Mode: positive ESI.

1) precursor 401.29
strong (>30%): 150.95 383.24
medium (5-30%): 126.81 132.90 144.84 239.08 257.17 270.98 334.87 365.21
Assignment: Tentative composition C22H41O6+. This spectrum alone may not be enough to confirm it. It comes off at 5712 s. Energy setting: 35.

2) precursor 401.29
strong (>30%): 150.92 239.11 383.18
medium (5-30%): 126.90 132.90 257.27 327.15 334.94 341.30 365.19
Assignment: Tentative composition C22H41O6+. This spectrum alone may not be enough to confirm it. It comes off at 5715 s. Energy setting: 35.

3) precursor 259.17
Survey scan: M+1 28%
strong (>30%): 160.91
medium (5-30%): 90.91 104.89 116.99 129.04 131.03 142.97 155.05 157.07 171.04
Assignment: Tentative composition C17H23O2+. This spectrum alone may not be enough to confirm it. It comes off at 5718 s. Energy setting: 35.

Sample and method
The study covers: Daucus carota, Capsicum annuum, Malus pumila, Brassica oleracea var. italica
Acquired on: LTQ-FT (Thermo Fisher Scientific)
Run details: isolate: KDRI2022_SE62_KP003; tissue: root; organism: Daucus carota
Title: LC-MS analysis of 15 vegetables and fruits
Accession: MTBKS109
